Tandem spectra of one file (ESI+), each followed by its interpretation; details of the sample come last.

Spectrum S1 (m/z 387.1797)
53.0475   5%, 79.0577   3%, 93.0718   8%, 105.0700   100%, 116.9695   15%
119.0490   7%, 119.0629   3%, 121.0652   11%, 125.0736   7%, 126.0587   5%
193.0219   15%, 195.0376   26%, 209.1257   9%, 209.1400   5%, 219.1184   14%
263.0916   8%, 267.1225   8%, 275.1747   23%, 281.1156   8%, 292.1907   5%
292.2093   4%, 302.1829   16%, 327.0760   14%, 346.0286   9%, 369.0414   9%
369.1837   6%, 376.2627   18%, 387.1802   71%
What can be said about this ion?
[M+H]+ of C22H26O6; a weak lead is Cc1ccc(C2OC3COC(c4ccc(C)cc4)OC3C(C(O)CO)O2)cc1 or something close to it. RT = 0.6 min

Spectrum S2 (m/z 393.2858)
209.1286   5% C11H17N2O2+, 218.1286   2%, 275.1751   4% C16H23N2O2+, 292.2019   7% C16H26N3O2+, 293.1861   8% C16H25N2O3+
302.1863   12%, 358.2482   3%, 375.0745   3%, 376.2596   100% C21H34N3O3+ (NH3 lost), 377.0823   12%
377.3764   4%, 393.2855   8% C21H37N4O3+ (precursor)
Annotation?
[M+NH4]+ of C21H33N3O3; best candidate, uncertain: CC(C)(C)C(=O)Nc1cc(NC(=O)C(C)(C)C)cc(NC(=O)C(C)(C)C)c1. Likely class: Benzene and substituted derivatives. RT = 0.6 min.
Structure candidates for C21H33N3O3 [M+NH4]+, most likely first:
- 0.64 CC(C)(C)C(=O)Nc1cc(NC(=O)C(C)(C)C)cc(NC(=O)C(C)(C)C)c1
- 0.05 N-[3,5-bis(2-methylbutanoylamino)phenyl]-2-methylbutanamide, CCC(C)C(=O)Nc1cc(NC(=O)C(C)CC)cc(NC(=O)C(C)CC)c1
- 0.31 not listed

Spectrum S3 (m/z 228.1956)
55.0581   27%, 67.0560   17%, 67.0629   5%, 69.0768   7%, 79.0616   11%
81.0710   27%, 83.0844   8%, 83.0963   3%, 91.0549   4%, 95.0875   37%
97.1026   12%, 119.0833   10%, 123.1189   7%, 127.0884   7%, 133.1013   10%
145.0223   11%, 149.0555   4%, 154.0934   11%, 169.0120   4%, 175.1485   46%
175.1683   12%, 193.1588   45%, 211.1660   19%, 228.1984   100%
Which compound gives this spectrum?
Losses from the precursor: H2O + NH3 to 193.1588. RT = 0.6 min

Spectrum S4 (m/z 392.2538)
57.0737   4%, 116.9681   1%, 195.0356   3%, 207.1117   7%, 224.1443   8%
271.9339   1%, 290.1858   3% C16H24N3O2+, 308.1982   49% C16H26N3O3+ (C5H8O lost), 333.2148   1%, 351.1845   2%
357.9750   1%, 374.2419   31%, 376.2755   1%, 392.2534   100% C21H34N3O4+ (precursor)
Identity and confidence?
Likely formula C21H33N3O4 ([M+H]+, ion C21H34N3O4+). Likely class: Benzene and substituted derivatives. This scan alone may not settle the call. RT = 0.8 min

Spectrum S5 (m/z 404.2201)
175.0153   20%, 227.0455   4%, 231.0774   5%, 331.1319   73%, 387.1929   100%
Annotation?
Likely metal adduct ion. RT = 0.8 min

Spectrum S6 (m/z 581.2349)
116.9688   2%, 134.9852   2%, 195.0353   12%, 225.1005   1%, 225.1111   1%
237.1072   2%, 253.1007   13% C20H13+, 279.1620   2%, 283.1083   4% C16H15N2O3+, 295.1086   15% C17H15N2O3+
297.1203   2% C12H17N4O5+, 297.1281   5% C22H17O+, 343.1719   1%, 402.1819   2% C24H24N3O3+, 449.1939   2% C25H27N3O5+•
463.2101   7%, 504.2126   3% C28H30N3O6+ (C5H3N lost), 517.2557   2%, 521.1980   7%, 522.2146   4% C32H30N2O5+•
522.2371   2% C32H32N3O4+ (CHNO2 lost), 527.2164   2% C31H31N2O6+ (C2H2N2 lost), 535.2469   2%, 537.2462   11%, 544.9966   1%
563.2177   8%, 581.2392   100% C33H33N4O6+ (precursor)
Which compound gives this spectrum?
Best ion formula, uncertain: C33H33N4O6+. Likely class: Tetrapyrroles and derivatives. RT = 0.6 min

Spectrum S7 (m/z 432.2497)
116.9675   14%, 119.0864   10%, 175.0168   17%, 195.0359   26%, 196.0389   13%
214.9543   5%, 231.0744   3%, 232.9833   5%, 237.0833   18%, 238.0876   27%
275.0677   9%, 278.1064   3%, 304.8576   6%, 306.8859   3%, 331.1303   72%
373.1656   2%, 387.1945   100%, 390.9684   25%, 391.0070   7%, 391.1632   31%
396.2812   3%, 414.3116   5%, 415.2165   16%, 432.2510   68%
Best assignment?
Losses from the precursor: C2H7N to 387.1945. By mass alone: 119.0864 C9H11+. RT = 0.8 min

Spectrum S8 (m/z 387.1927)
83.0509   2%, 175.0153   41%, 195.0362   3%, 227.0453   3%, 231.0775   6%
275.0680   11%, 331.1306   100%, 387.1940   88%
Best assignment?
Ranked ion formulas (unconfirmed): C19H32O6P+, score 0.41. Losses from the precursor: C4H8 to 331.1306. RT = 0.7 min

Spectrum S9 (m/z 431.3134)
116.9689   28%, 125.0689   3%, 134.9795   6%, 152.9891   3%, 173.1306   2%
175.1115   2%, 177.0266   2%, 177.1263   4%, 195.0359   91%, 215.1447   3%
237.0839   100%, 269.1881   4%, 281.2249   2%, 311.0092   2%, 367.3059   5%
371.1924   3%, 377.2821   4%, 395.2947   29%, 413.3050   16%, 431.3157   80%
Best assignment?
Best ion formula, uncertain: C27H43O4+. Much of the strong signal is not assigned to this ion. RT = 0.8 min

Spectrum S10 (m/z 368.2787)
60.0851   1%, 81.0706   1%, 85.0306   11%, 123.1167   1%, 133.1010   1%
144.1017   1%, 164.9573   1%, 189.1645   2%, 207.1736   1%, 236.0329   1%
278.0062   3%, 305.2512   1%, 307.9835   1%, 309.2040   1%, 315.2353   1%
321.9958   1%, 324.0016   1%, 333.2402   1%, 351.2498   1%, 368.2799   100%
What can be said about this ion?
Ion formula C21H38NO4+; adduct and structure open. RT = 0.7 min

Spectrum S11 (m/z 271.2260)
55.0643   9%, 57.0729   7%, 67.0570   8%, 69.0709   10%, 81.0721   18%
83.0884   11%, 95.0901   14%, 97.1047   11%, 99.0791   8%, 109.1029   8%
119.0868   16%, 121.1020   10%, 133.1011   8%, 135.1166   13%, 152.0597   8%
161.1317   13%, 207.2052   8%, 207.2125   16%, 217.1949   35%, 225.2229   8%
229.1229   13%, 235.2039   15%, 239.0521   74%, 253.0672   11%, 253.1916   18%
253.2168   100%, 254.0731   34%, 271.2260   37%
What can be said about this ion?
Ion formula C16H31O3+; adduct and structure open. RT = 0.8 min

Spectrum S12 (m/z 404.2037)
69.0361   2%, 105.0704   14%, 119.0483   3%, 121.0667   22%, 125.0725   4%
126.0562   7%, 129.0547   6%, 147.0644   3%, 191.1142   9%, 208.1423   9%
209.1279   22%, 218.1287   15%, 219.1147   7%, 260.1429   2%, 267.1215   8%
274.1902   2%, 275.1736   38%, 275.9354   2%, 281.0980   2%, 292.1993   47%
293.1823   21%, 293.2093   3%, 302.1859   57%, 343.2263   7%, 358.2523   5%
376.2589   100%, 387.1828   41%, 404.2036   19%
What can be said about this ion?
Best ion formula, uncertain: C22H30NO6+. This scan alone may not settle the call. RT = 0.6 min

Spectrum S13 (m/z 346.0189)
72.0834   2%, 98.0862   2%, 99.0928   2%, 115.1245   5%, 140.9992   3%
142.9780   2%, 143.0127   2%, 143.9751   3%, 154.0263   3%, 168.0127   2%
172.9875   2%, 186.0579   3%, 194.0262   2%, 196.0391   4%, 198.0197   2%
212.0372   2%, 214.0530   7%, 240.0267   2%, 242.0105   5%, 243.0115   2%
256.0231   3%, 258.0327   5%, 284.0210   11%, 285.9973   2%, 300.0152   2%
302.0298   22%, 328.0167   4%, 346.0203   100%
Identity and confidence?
Likely metal adduct ion. RT = 0.6 min

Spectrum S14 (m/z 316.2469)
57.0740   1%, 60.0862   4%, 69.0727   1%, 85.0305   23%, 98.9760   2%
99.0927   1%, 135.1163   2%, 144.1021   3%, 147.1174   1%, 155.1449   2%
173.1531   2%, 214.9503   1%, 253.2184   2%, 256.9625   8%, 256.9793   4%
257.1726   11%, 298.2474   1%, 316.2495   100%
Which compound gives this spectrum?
Ion formula C17H34NO4+; adduct and structure open. RT = 0.6 min

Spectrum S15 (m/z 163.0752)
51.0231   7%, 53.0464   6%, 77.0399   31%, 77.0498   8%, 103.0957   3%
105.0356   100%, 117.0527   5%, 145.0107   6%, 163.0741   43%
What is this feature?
Ion formula C10H11O2+; adduct and structure open. May be an in-source fragment. Much of the strong signal is not assigned to this ion. RT = 0.5 min

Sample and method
Study organism: Homo sapiens/Rattus norvegicus
Method: QTOF positive mode
Project: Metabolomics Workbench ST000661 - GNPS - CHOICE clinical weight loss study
